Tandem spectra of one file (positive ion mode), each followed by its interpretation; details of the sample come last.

{"spectrum": "S1", "parentMz": 266.1144, "ions": [[266.1141,10000,"precursor"],[248.1046,4316,"C12H14N3O3+ (H2O lost)"],[202.0984,3210,"C11H12N3O+ (CH2O2 + H2O lost)"],[236.1037,989,"C11H14N3O3+ (CH2O lost)"],[190.0987,964,"C10H12N3O+ (C2H4O3 lost)"],[220.1103,863],[86.0960,735,"C5H12N+"],[249.1071,578],[84.0817,566,"C5H10N+"],[164.0818,437,"C8H10N3O+"],[177.0910,418,"C11H13O2+ (CH3N3O2 lost)"],[110.0706,344,"C5H8N3+"],[176.0821,337,"C9H10N3O+ (C3H6O3 lost)"],[120.0815,302,"C8H10N+"],[106.0306,283],[95.0612,276,"C5H7N2+"],[203.1020,258],[80.0487,249,"C5H6N+"],[150.0658,199,"C7H8N3O+"],[237.1326,192],[130.0648,184,"C9H8N+"],[78.0355,172],[201.0878,165],[209.0767,160],[124.0396,159],[166.0920,157],[127.0911,150],[112.0847,142]]}
Interpretation: Ion C12H16N3O4+, likely [M+H]+ of C12H15N3O4; structure open. Retention 1.6 min.

{"spectrum": "S2", "parentMz": 382.1988, "ions": [[86.0962,10000,"C5H12N+"],[136.0764,5522,"C8H10NO+"],[211.1433,3779,"C11H19N2O2+"],[252.0752,3140,"C11H12N2O5+•"],[380.1945,2761],[129.1017,2617,"C6H13N2O+"],[120.0807,2267,"C8H10N+"],[121.0899,2267],[110.0685,2209],[233.1297,2064,"C13H17N2O2+"],[183.1556,2035],[263.1353,1976],[144.0776,1774,"C5H10N3O2+"],[235.1389,1599],[156.0796,1570],[197.0661,1541],[197.1252,1454],[236.0901,1425],[312.9834,1395],[286.1225,1337],[134.0551,1309],[138.0778,1309],[249.1605,1309,"C14H21N2O2+"],[268.1377,1279],[314.6759,1279],[115.0526,1221],[189.0703,1221,"C15H9+"],[251.1504,1221,"C11H23O6+"]]}
Interpretation: Best ion formula, uncertain: C18H28N3O6+. A better scan would help confirm this. Retention 1.6 min.
Candidates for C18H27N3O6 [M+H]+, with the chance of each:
- Tyr-Ser-Leu, CC(C)CC(NC(=O)C(CO)NC(=O)C(N)Cc1ccc(O)cc1)C(=O)O (0.07)
- Leu-Tyr-Ser, CC(C)CC(N)C(=O)NC(Cc1ccc(O)cc1)C(=O)NC(CO)C(=O)O (0.05)
- Tyr-Leu-Ser, CC(C)CC(NC(=O)C(N)Cc1ccc(O)cc1)C(=O)NC(CO)C(=O)O (0.04)
- Ile-Tyr-Ser, CCC(C)C(N)C(=O)NC(Cc1ccc(O)cc1)C(=O)NC(CO)C(=O)O (0.03)
- Leu-Ser-Tyr, CC(C)CC(N)C(=O)NC(CO)C(=O)NC(Cc1ccc(O)cc1)C(=O)O (0.03)
- none of these (0.78)

{"spectrum": "S3", "parentMz": 399.2350, "ions": [[399.2356,10000,"precursor"],[188.0707,7715,"C11H10NO2+"],[205.0977,2893,"C11H13N2O2+"],[118.0647,1519,"C8H8N+"],[86.0963,1337,"C5H12N+"],[175.1210,1255],[146.0593,1193],[84.0802,1124,"C5H10N+"],[129.0660,1118,"C5H9N2O2+"],[158.0937,998],[144.0781,898],[217.1182,759,"C9H17N2O4+"],[170.0598,709,"C11H8NO+"],[189.0740,596],[143.0676,408],[117.0586,389],[130.0977,377,"C5H12N3O+"],[159.0907,370],[272.1440,364],[319.6654,364],[112.0880,333,"C5H10N3+"],[197.1341,333],[166.0742,314],[372.0514,314],[206.1002,308],[312.0801,308],[326.2522,301],[156.0732,282]]}
Interpretation: [M+H]+ of C17H30N6O5; a weak lead is Pyroglutamylisoleucylarginine, CCC(C)C(NC(=O)C1CCC(=O)N1)C(=O)NC(CCCN=C(N)N)C(=O)O or something close to it. Retention 1.6 min.

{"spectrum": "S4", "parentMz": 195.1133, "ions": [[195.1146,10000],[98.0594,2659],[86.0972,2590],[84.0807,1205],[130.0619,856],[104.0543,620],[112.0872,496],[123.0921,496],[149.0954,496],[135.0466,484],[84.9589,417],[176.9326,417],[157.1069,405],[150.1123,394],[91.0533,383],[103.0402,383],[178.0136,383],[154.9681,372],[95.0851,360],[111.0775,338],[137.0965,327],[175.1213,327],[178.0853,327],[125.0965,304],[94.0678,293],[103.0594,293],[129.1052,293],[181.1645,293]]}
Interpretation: Ion formula C10H15N2O2+; adduct and structure open. Retention 1.5 min.

{"spectrum": "S5", "parentMz": 399.2357, "ions": [[399.2384,10000,"precursor"],[188.0717,5767,"C11H10NO2+"],[205.0993,2189],[146.0591,1627,"C7H6N4+•"],[197.1274,1191,"C8H15N5O+•"],[86.0975,1149,"C5H12N+"],[129.0671,845,"C5H9N2O2+"],[144.0823,838],[158.0919,748,"C6H12N3O2+"],[84.0438,630,"C4H6NO+"],[132.0781,630],[159.0942,596],[175.1195,568,"C6H15N4O2+"],[206.1035,554],[116.0725,540],[189.0765,526],[195.1100,512,"C5H15N4O4+"],[382.2118,471],[142.0664,450,"C10H8N+"],[344.1917,450,"C14H26N5O5+ (C3H5N lost)"],[118.0640,443],[170.0626,409],[145.0957,395],[130.0696,388],[180.1466,360,"C5H18N5O2+"],[97.0763,332,"C5H9N2+"],[139.0134,332,"C5H3N2O3+"],[216.0955,319]]}
Interpretation: [M+H]+ of C17H30N6O5; a weak lead is Pyroglutamylisoleucylarginine, CCC(C)C(NC(=O)C1CCC(=O)N1)C(=O)NC(CCCN=C(N)N)C(=O)O or something close to it. Retention 1.6 min.

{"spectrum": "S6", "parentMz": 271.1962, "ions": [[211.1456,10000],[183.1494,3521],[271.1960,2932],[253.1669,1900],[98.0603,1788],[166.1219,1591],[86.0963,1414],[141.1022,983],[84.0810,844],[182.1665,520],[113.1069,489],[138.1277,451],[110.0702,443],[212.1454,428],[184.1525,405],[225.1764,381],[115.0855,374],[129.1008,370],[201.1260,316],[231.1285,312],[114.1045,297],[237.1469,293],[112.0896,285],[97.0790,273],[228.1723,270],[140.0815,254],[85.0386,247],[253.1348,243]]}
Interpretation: Best ion formula, uncertain: C12H24N5O2+. The selected precursor is its M+1 isotope peak. Retention 1.6 min.

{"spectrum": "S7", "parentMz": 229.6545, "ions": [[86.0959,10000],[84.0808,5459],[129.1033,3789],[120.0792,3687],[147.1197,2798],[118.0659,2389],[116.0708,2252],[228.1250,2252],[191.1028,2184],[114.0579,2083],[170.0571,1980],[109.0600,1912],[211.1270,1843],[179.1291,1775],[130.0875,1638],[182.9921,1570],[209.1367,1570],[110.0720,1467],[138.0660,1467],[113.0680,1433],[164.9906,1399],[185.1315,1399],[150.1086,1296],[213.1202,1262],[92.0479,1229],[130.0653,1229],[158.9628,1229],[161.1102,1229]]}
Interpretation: No confident match or formula. Retention 1.6 min.

{"spectrum": "S8", "parentMz": 266.1142, "ions": [[266.1146,10000,"precursor"],[220.1081,2214,"C11H14N3O2+ (CH2O2 lost)"],[248.1038,1807,"C12H14N3O3+ (H2O lost)"],[188.0707,1388,"C11H10NO2+ (CH6N2O2 lost)"],[202.0970,1131,"C11H12N3O+ (CH2O2 + H2O lost)"],[84.0800,1014,"C5H10N+"],[86.0971,726,"C5H12N+"],[177.0905,616,"C11H13O2+ (CH3N3O2 lost)"],[164.0825,605,"C8H10N3O+"],[205.1010,586],[176.0819,525,"C9H10N3O+ (C3H6O3 lost)"],[129.1033,512,"C6H13N2O+"],[80.0497,479,"C5H6N+"],[110.0683,452],[98.0592,425,"C5H8NO+"],[221.1216,415],[192.1147,355],[146.0602,315,"C9H8NO+"],[191.1009,301],[130.0710,294],[166.0891,294],[144.0824,288],[203.0995,284],[81.0322,281,"C3H3N3+•"],[120.0806,281,"C8H10N+"],[136.0620,278],[114.0525,271],[112.0850,261]]}
Interpretation: Ion C12H16N3O4+, likely [M+H]+ of C12H15N3O4; structure open. A better scan would help confirm this. Retention 1.5 min.

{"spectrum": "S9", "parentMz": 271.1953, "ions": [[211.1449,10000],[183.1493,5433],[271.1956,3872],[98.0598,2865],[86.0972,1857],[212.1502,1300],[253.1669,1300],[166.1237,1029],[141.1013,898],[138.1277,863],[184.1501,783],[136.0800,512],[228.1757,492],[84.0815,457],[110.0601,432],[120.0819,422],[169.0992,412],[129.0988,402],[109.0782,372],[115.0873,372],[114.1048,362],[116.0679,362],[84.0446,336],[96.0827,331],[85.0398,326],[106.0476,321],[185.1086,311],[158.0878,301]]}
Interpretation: Small ions: 138.1277 C9H16N+, 86.0972 C5H12N+. Often a marker: 86.0972 (leucine or isoleucine immonium); isomers are possible. Retention 1.6 min.

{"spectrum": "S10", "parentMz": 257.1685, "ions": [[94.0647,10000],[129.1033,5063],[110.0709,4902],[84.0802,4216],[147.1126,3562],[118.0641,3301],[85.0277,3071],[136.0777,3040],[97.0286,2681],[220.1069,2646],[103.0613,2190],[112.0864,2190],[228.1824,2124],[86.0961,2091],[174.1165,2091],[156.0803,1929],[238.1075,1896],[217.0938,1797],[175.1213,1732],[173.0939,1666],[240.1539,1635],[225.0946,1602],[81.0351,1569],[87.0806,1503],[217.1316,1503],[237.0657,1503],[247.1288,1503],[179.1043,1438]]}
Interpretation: Small ions: 129.1033 C6H13N2O+, 94.0647 C6H8N+, 86.0961 C5H12N+, 84.0802 C5H10N+. Often a marker: 86.0961 (leucine or isoleucine immonium), 84.0802 (lysine or pipecolate immonium); isomers are possible. Retention 1.6 min.

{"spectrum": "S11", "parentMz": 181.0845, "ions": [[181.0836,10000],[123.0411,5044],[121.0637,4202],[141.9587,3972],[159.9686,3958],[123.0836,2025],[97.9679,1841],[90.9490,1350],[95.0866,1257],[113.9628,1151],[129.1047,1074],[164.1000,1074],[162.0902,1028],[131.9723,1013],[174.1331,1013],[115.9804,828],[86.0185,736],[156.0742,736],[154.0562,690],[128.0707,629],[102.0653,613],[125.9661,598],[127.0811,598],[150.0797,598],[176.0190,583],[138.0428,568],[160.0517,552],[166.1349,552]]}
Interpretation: Likely inorganic or metal-containing ion. A better scan would help confirm this. Retention 1.6 min.

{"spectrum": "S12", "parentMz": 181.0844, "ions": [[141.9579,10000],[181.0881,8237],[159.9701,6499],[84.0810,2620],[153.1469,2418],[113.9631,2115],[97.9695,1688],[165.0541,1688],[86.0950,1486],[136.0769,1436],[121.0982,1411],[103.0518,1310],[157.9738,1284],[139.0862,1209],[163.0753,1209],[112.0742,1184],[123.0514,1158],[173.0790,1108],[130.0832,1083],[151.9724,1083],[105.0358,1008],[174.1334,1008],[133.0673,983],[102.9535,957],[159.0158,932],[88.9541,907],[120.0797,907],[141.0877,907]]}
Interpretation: Likely inorganic or metal-containing ion. A better scan would help confirm this. Retention 1.6 min.

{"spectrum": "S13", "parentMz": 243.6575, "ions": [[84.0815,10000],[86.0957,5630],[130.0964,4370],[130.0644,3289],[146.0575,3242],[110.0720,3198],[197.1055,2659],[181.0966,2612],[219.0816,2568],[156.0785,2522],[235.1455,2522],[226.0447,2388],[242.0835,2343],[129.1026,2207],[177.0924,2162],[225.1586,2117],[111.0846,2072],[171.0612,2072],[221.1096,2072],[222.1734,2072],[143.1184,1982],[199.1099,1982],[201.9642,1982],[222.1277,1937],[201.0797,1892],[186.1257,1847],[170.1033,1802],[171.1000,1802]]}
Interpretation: Not annotated. Retention 1.6 min.

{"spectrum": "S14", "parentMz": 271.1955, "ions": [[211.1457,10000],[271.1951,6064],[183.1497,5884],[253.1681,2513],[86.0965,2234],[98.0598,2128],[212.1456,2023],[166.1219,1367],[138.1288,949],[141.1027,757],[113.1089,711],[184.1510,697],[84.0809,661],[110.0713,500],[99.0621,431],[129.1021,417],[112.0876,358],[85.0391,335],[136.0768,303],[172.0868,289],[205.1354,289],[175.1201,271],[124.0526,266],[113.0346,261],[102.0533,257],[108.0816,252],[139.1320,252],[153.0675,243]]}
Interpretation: Small ions: 138.1288 C9H16N+, 86.0965 C5H12N+, 84.0809 C5H10N+. Often a marker: 86.0965 (leucine or isoleucine immonium); isomers are possible. Retention 1.6 min.

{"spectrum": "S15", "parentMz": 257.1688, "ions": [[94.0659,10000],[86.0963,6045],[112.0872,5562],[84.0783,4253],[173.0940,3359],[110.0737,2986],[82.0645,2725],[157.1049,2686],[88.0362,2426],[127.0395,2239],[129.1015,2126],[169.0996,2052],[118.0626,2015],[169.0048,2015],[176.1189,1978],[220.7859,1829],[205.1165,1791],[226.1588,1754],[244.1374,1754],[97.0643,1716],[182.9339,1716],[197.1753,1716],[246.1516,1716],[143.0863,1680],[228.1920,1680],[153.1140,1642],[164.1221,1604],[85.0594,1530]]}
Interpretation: Small ions: 94.0659 C6H8N+, 86.0963 C5H12N+, 82.0645 C5H8N+. Often a marker: 86.0963 (leucine or isoleucine immonium); isomers are possible. Retention 1.6 min.

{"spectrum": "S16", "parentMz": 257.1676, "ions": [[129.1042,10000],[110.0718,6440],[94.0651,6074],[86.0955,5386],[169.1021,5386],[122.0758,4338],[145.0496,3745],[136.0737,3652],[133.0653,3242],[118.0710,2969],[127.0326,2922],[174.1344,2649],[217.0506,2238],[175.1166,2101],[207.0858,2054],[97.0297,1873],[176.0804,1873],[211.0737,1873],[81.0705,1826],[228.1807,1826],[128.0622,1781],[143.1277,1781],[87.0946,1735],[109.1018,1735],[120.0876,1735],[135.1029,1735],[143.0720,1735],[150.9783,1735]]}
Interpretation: Small ions: 174.1344 C6H16N5O+, 169.1021 C13H13+, 109.1018 C8H13+, 94.0651 C6H8N+, 81.0705 C6H9+. Retention 1.5 min.

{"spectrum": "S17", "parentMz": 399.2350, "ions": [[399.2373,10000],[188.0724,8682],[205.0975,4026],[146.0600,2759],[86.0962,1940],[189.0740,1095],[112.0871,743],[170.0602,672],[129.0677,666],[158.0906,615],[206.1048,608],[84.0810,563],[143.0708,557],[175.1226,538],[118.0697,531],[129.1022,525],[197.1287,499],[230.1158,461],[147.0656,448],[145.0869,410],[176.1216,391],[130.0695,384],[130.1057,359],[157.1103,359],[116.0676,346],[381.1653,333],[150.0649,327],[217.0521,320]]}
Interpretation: Best ion formula, uncertain: C17H31N6O5+. Retention 1.5 min.

{"spectrum": "S18", "parentMz": 382.1989, "ions": [[136.0757,10000,"C8H10NO+"],[249.1680,4268],[129.1024,4014,"C6H13N2O+"],[277.1570,3982],[110.0717,3599,"C5H8N3+"],[137.0781,3313],[380.1902,3250],[235.1364,3025,"C17H17N+•"],[86.0952,2452],[324.1673,2229,"C16H24N2O5+•"],[225.0638,2007,"C10H11NO5+•"],[205.0978,1942,"C11H13N2O2+"],[251.1044,1942,"C12H15N2O4+"],[179.0970,1879],[224.1017,1847],[253.1125,1847],[119.0477,1783,"C6H5N3+•"],[201.1324,1752],[252.0715,1752],[87.1020,1720],[250.1632,1720],[112.0884,1688],[207.1148,1688],[270.1413,1656],[330.1864,1656],[269.1136,1592,"C12H17N2O5+"],[236.1295,1465,"C13H18NO3+"],[211.1449,1433,"C11H19N2O2+"]]}
Interpretation: Best ion formula, uncertain: C18H28N3O6+. A better scan would help confirm this. Retention 1.6 min.
Candidates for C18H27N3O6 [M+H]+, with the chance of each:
- Tyr-Ser-Leu, CC(C)CC(NC(=O)C(CO)NC(=O)C(N)Cc1ccc(O)cc1)C(=O)O (0.07)
- Leu-Tyr-Ser, CC(C)CC(N)C(=O)NC(Cc1ccc(O)cc1)C(=O)NC(CO)C(=O)O (0.05)
- Tyr-Leu-Ser, CC(C)CC(NC(=O)C(N)Cc1ccc(O)cc1)C(=O)NC(CO)C(=O)O (0.04)
- Ile-Tyr-Ser, CCC(C)C(N)C(=O)NC(Cc1ccc(O)cc1)C(=O)NC(CO)C(=O)O (0.03)
- Leu-Ser-Tyr, CC(C)CC(N)C(=O)NC(CO)C(=O)NC(Cc1ccc(O)cc1)C(=O)O (0.03)
- none of these (0.78)

{"spectrum": "S19", "parentMz": 382.1998, "ions": [[136.0759,10000,"C8H10NO+"],[86.0973,7822,"C5H12N+"],[249.1625,5312],[110.0732,4688],[211.1449,3696,"C11H19N2O2+"],[205.0976,3398,"C11H13N2O2+"],[252.0610,3169,"C10H10N3O5+"],[146.0618,2971],[120.0797,2937],[277.1558,2937,"C15H21N2O3+"],[269.1084,2639],[188.0738,2607],[145.0647,2410,"C10H9O+"],[129.1034,2145,"C6H13N2O+"],[380.1907,2145],[179.0995,1881],[217.1291,1881],[235.1153,1881],[182.0839,1848,"C12H10N2+•"],[365.2108,1848],[252.0828,1782],[138.0599,1584],[97.0404,1552,"C4H5N2O+"],[380.2350,1552],[201.0883,1519,"C8H13N2O4+"],[247.1436,1519,"C14H19N2O2+"],[173.0845,1486,"C11H11NO+•"],[290.1246,1486]]}
Interpretation: Best ion formula, uncertain: C18H28N3O6+. A better scan would help confirm this. Retention 1.6 min.
Candidates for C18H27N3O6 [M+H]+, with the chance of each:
- Tyr-Ser-Leu, CC(C)CC(NC(=O)C(CO)NC(=O)C(N)Cc1ccc(O)cc1)C(=O)O (0.07)
- Leu-Tyr-Ser, CC(C)CC(N)C(=O)NC(Cc1ccc(O)cc1)C(=O)NC(CO)C(=O)O (0.05)
- Tyr-Leu-Ser, CC(C)CC(NC(=O)C(N)Cc1ccc(O)cc1)C(=O)NC(CO)C(=O)O (0.04)
- Ile-Tyr-Ser, CCC(C)C(N)C(=O)NC(Cc1ccc(O)cc1)C(=O)NC(CO)C(=O)O (0.03)
- Leu-Ser-Tyr, CC(C)CC(N)C(=O)NC(CO)C(=O)NC(Cc1ccc(O)cc1)C(=O)O (0.03)
- none of these (0.78)

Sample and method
Species: Eggerthella lenta
Instrument: maXis
Preparation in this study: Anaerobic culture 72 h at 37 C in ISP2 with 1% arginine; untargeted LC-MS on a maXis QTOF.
Strain: 326I6NA
Time: 72 h
Method: maXis
Setting: anaerobic, 37 C
Medium: ISP2 with 1% arginine
Project: UCSF E lenta cultures of 30 isolates
